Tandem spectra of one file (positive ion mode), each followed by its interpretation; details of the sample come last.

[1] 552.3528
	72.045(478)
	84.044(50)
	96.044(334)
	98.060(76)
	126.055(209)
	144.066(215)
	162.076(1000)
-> C30H50NO8+; most likely C30H49NO8 as [M+H]+. No structure assigned. A better scan would help confirm this. RT = 247 s.
Structure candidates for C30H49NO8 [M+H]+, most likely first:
- CC(=O)OC(C)C(NC(=O)CCC(C)C1CCC2C3C(O)CC4CC(O)CCC4(C)C3CC(O)C12C)C(=O)O (in silico): 0.17
- something else: 0.83

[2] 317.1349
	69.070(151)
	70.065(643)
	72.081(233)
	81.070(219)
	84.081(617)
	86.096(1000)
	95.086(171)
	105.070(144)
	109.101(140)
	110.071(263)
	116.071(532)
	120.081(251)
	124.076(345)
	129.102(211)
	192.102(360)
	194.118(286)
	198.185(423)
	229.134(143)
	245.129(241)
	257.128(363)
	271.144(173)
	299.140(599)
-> Fragments with one fitting formula: 86.096 C5H12N+, 84.081 C5H10N+, 70.065 C4H8N+. Possible markers: 86.096 (leucine or isoleucine immonium), 84.081 (lysine or pipecolate immonium), 70.065 (proline immonium). Ranked ion formulas (unconfirmed): C14H17N6O3+, score 0.11; C14H25N2O2S2+, score 0.09. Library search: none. RT = 249 s

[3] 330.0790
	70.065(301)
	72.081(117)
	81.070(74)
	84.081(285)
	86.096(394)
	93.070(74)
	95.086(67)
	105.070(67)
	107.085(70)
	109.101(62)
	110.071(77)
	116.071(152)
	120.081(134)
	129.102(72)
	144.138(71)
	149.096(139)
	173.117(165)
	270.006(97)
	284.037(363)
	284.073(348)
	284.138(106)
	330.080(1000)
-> Precursor loses CH2O2 to 284.073, C2H6O to 284.037. Fragments with one fitting formula: 86.096 C5H12N+, 84.081 C5H10N+, 70.065 C4H8N+. Possible markers: 86.096 (leucine or isoleucine immonium), 84.081 (lysine or pipecolate immonium), 70.065 (proline immonium). Ranked ion formulas (unconfirmed): C11H17NNaO9+, score 0.62. Top candidate: [M+Na]+ of C11H17NO9. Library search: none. RT = 250 s

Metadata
Sample origin: Homo sapiens
Mass spectrometer: Q Exactive
Study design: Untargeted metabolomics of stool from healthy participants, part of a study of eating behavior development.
Clinical group: healthy
Material: stool
Method: C18 RP-UHPLC, Q Exactive, positive mode
Extract: ethanol-water (9:1)
Dataset: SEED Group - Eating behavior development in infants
Tags: Metabolomics
